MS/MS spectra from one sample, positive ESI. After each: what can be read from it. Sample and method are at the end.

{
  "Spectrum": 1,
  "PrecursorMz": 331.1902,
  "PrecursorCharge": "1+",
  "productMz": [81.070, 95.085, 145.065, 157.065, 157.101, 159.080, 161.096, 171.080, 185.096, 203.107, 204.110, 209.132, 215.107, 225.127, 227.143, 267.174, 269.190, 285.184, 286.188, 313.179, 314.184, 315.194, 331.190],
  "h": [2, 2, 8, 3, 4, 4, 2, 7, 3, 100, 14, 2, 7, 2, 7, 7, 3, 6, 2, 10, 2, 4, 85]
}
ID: Fragment formulas: 313.179 C20H25O3+, 267.174 C19H23O+, 227.143 C16H19O+, 215.107 C14H15O2+, 203.107 C13H15O2+, 145.065 C10H9O+. Tentatively 15-Hydroxy-7-oxodehydroabietic acid, CC(C)(O)c1ccc2c(c1)C(=O)CC1C(C)(C(=O)O)CCCC21C (C20H26O4, [M+H]+). Retention time: 4.0 min.
Possible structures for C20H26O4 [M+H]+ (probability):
61% 15-Hydroxy-7-oxodehydroabietic acid, CC(C)(O)c1ccc2c(c1)C(=O)CC1C(C)(C(=O)O)CCCC21C
39% something else

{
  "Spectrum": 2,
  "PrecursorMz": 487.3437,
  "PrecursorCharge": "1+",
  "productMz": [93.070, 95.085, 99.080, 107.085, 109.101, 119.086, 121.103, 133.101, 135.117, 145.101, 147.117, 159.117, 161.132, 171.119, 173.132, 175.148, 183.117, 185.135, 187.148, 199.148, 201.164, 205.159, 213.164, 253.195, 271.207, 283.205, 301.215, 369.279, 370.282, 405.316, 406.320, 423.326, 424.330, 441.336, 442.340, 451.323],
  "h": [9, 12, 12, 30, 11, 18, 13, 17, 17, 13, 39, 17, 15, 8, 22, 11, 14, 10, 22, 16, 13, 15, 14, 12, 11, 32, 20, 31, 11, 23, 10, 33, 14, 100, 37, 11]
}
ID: Losses from the precursor: 2 H2O to 451.323, CH2O2 to 441.336, CH2O2 + H2O to 423.326. Low-mass fragments fit 173.132 C13H17+, 147.117 C11H15+, 133.101 C10H13+, 119.086 C9H11+, 107.085 C8H11+. No confident formula. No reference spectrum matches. Retention time: 4.0 min.

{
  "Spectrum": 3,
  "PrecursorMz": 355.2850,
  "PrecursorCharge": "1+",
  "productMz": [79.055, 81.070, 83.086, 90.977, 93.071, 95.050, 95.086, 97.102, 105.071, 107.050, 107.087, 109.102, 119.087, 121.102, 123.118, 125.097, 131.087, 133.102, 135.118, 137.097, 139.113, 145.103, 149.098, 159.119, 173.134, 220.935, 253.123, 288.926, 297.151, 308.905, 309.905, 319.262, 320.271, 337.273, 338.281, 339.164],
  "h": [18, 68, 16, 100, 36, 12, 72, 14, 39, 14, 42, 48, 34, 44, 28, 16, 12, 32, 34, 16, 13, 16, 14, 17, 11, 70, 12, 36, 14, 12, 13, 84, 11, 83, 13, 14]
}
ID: Losses from the precursor: H2O to 337.273, 2 H2O to 319.262. Composition C21H39O4+; not identified further. This scan alone may not settle the call. Retention time: 4.1 min.

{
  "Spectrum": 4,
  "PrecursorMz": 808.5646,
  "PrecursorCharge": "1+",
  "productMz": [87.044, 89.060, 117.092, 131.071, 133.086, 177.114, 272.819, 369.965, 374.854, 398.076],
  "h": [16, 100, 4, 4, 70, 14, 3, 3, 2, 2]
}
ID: Peaks explained: 133.086 C6H13O3+, 89.060 C4H9O2+, 87.044 C4H7O2+. Ion formula probably C38H82NO16+. Retention time: 4.1 min.
Possible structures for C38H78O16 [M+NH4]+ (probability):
12% OCCOCCOCCOCCOCCOCCOCCOCCCCCCCCCCOCCOCCOCCOCCOCCOCCOCCO (in silico)
11% CCCCCCCCOCCOCCOCCOCCOCCOCCOCCOCCOCCOCCOCCOCCOCCOCCOCCO
77% something else

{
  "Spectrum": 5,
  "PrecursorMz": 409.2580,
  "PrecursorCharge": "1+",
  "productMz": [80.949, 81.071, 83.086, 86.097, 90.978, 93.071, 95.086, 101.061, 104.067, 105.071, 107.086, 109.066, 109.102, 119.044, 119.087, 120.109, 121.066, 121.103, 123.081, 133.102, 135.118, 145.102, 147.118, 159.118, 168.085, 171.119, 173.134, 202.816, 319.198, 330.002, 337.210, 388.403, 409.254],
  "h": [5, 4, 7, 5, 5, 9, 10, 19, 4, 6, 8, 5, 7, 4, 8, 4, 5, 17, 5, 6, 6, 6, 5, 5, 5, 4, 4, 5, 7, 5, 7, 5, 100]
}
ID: Low-mass fragments fit 109.102 C8H13+, 107.086 C8H11+, 95.086 C7H11+, 93.071 C7H9+, 83.086 C6H11+. No confident formula. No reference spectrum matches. Retention time: 4.1 min.

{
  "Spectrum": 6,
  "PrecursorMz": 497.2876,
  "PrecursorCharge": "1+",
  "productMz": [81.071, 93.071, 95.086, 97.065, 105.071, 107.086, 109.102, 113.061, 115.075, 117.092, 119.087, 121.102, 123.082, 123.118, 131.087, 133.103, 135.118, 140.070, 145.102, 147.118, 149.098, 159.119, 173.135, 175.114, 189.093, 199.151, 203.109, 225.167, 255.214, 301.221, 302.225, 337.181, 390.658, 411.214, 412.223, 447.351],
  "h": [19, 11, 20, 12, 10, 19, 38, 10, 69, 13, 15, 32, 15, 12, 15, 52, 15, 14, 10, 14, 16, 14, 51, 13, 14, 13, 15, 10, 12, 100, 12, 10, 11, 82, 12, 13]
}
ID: Ion formula probably C30H41O6+. This scan alone may not settle the call. Retention time: 4.1 min.

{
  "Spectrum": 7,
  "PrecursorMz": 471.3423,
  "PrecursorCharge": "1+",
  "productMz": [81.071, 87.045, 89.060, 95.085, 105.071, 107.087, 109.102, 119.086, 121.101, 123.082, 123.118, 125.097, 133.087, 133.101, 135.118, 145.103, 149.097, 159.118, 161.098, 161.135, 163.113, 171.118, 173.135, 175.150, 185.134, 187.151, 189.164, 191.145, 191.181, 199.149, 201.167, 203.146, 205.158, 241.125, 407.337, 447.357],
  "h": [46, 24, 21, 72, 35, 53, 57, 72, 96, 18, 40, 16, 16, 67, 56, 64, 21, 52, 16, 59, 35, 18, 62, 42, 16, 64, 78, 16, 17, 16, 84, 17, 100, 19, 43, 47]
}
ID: Low-mass fragments fit 133.101 C10H13+, 121.101 C9H13+, 119.086 C9H11+, 109.102 C8H13+, 95.085 C7H11+. No confident formula. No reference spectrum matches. Retention time: 4.2 min.

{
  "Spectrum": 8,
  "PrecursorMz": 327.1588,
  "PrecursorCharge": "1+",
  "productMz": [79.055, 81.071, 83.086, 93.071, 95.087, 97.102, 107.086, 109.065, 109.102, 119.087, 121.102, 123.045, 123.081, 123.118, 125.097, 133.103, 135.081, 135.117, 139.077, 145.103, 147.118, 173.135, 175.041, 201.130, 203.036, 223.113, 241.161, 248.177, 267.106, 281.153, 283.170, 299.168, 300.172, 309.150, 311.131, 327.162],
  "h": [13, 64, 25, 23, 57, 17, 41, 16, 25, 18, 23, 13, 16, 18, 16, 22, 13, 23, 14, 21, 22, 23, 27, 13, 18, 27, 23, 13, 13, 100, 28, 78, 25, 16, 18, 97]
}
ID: Losses from the precursor: CO2 to 283.170, CH2O2 to 281.153. Peaks explained: 281.153 C19H21O2+, 107.086 C8H11+, 95.087 C7H11+, 81.071 C6H9+. Ion formula probably C20H23O4+. Retention time: 4.2 min.

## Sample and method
Species: Zea mays with Bacillus subtilis
Mass spectrometer: Q-Exactive
Preparation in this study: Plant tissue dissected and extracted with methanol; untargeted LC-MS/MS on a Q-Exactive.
Sample metadata: extract: methanol; material: corn plant tissue; treatment: Bacillus subtilis inoculation
Data set: Corn-Bacillus Interaction V
